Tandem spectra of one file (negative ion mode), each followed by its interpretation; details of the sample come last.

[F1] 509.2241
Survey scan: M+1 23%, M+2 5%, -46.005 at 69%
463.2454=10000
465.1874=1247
Tentative composition C22H37O13-. Another ion of the same compound would help confirm this. Much of the strong signal is not assigned to this ion. RT 38.6 min. CE 35.

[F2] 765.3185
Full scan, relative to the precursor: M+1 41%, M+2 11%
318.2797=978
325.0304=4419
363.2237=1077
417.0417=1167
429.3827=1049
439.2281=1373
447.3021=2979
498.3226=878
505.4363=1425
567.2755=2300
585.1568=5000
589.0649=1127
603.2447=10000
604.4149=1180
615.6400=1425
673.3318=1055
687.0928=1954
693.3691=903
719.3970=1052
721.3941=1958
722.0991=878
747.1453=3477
Tentative composition C34H53O19-. A better scan would help confirm this. RT 38.7 min. CE 35.

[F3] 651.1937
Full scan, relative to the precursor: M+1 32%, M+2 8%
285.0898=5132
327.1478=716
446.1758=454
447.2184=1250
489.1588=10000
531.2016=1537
Tentative composition C30H35O16-. A better scan would help confirm this. RT 38.7 min. CE 35.

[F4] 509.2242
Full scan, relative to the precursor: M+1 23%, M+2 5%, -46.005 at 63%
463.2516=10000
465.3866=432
Tentative composition C22H37O13-. Another ion of the same compound would help confirm this. Much of the strong signal is not assigned to this ion. RT 38.5 min. CE 35.

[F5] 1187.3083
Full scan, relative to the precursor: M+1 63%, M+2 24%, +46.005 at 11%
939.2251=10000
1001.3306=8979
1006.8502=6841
Tentative composition C54H59O30-. RT 37.7 min. CE 35.

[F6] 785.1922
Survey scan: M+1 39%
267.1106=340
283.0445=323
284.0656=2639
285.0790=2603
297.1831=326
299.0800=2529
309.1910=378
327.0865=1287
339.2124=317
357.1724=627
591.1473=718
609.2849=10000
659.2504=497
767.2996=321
Tentative composition C37H37O19-. A better scan would help confirm this. Much of the strong signal is not assigned to this ion. RT 37.6 min. CE 35.

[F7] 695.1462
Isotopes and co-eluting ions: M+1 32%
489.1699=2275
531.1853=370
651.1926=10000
Tentative composition C30H31O19-. A better scan would help confirm this. Much of the strong signal is not assigned to this ion. RT 38.4 min. CE 35.

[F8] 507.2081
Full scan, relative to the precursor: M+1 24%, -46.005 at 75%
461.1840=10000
Ion formula C22H35O13-; adduct and structure open. A better scan would help confirm this. Much of the strong signal is not assigned to this ion. RT 38.1 min. CE 35.

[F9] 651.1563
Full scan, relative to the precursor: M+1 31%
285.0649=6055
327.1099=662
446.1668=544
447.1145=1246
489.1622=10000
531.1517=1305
Tentative composition C29H31O17-. RT 38.5 min. CE 35.

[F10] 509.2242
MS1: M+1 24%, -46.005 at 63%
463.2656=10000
Tentative composition C22H37O13-. Another ion of the same compound would help confirm this. Much of the strong signal is not assigned to this ion. RT 38.5 min. CE 35.

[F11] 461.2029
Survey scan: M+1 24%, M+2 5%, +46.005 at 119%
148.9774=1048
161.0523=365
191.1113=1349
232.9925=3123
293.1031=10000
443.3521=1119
Tentative composition C21H33O11-. Another ion of the same compound would help confirm this. Much of the strong signal is not assigned to this ion. RT 37.9 min. CE 35.

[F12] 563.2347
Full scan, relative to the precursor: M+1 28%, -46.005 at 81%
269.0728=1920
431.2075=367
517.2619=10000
Tentative composition C25H39O14-. A better scan would help confirm this. Much of the strong signal is not assigned to this ion. RT 38.6 min. CE 35.

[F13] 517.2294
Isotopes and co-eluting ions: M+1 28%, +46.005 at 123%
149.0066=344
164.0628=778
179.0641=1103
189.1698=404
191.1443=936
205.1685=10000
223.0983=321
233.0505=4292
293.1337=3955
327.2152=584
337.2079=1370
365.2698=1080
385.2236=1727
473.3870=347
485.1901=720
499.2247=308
Tentative composition C24H37O12-. Another ion of the same compound would help confirm this. Much of the strong signal is not assigned to this ion. RT 38.6 min. CE 35.

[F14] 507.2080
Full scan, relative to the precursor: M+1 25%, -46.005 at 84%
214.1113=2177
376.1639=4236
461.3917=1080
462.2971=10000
Ion formula C22H35O13-; adduct and structure open. A better scan would help confirm this. Much of the strong signal is not assigned to this ion. RT 37.9 min. CE 35.

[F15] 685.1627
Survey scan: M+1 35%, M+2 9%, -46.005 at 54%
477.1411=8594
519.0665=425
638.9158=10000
Tentative composition C29H33O19-. Much of the strong signal is not assigned to this ion. RT 37.9 min. CE 35.

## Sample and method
Listed for the study as a whole: Petroselinum crispum, blank sample
MS platform: LTQ-FT (Thermo Fisher Scientific)
Sample metadata: cultivar: Paramount; organism: Petroselinum crispum; treatment: greenhouse grown, 34S labeled
Project: LC-MS analysis of parsley
